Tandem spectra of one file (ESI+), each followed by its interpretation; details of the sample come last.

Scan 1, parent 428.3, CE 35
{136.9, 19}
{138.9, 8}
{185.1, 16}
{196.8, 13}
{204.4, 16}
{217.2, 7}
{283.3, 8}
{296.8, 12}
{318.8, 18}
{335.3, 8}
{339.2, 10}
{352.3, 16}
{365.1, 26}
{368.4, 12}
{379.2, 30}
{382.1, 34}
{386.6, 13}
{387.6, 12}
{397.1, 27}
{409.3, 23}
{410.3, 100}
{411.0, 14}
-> Best ion formula, uncertain: C24H46NO5+. This spectrum alone may not be enough to confirm it. Elutes at 6178 s.

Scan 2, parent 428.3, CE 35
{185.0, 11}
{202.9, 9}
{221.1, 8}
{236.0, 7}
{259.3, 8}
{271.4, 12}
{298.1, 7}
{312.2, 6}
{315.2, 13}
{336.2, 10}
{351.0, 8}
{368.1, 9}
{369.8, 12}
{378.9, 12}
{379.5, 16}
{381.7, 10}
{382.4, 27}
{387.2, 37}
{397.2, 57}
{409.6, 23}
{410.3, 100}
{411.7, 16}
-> Best ion formula, uncertain: C24H46NO5+. This spectrum alone may not be enough to confirm it. Elutes at 5994 s.

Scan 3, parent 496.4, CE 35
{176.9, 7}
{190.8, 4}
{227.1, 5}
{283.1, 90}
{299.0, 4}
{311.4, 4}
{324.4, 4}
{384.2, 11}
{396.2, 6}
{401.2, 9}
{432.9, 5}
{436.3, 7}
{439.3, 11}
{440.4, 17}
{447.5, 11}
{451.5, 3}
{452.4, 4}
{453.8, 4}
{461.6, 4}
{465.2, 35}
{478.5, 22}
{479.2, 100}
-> Best ion formula, uncertain: C26H58NO7+. This spectrum alone may not be enough to confirm it. Elutes at 6249 s.

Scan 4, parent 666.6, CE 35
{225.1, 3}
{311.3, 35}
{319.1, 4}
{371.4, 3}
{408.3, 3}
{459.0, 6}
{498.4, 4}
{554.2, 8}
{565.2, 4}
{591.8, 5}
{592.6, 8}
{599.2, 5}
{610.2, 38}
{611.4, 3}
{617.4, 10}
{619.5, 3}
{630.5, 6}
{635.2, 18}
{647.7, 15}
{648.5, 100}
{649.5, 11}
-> Best ion formula, uncertain: C41H80NO5+. This spectrum alone may not be enough to confirm it. Elutes at 6126 s.

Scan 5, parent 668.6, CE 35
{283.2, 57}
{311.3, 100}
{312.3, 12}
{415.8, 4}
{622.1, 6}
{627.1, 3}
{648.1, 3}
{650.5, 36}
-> Best ion formula, uncertain: C41H82NO5+. This spectrum alone may not be enough to confirm it. Elutes at 6309 s.

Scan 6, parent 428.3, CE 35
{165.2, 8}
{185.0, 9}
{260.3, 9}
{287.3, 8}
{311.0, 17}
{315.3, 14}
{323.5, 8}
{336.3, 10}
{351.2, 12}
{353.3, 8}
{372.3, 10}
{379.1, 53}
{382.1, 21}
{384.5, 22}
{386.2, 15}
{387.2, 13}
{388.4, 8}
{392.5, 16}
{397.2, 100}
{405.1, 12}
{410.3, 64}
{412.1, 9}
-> Best ion formula, uncertain: C24H46NO5+. This spectrum alone may not be enough to confirm it. Elutes at 5971 s.

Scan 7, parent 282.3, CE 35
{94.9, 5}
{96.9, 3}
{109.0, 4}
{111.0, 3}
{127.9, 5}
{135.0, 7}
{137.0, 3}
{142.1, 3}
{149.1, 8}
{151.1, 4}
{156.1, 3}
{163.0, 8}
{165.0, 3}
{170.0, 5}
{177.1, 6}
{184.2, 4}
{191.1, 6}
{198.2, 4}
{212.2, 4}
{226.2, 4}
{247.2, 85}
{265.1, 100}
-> Best ion formula, uncertain: C18H36NO+. This spectrum alone may not be enough to confirm it. Elutes at 6035 s.

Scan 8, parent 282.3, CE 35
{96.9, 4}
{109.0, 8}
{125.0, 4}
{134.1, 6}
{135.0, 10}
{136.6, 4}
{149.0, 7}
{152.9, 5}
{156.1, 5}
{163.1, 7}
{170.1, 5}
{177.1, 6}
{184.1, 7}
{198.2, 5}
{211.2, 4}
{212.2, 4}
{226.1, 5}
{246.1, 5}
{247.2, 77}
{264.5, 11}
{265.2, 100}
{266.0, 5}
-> Best ion formula, uncertain: C18H36NO+. This spectrum alone may not be enough to confirm it. Elutes at 6200 s.

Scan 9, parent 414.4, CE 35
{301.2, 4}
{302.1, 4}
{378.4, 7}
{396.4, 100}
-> Best ion formula, uncertain: C26H56NO2+. This spectrum alone may not be enough to confirm it. Estimated probability 0.66. Elutes at 6306 s.
Possible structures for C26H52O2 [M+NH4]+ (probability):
hexacosanoate, CCCCCCCCCCCCCCCCCCCCCCCCCC(=O)O: 0.22
something else: 0.78

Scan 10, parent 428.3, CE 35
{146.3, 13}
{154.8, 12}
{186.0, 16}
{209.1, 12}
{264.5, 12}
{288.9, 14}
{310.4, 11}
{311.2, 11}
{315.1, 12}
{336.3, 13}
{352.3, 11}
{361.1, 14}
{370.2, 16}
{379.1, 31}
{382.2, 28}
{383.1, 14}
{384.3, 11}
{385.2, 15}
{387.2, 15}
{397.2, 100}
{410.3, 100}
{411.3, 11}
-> Best ion formula, uncertain: C24H46NO5+. This spectrum alone may not be enough to confirm it. Elutes at 5941 s.

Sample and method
MS platform: LTQ-FT (Thermo Fisher Scientific)
This injection: blank injection
Data set: LC-MS analysis of 15 vegetables and fruits
Repository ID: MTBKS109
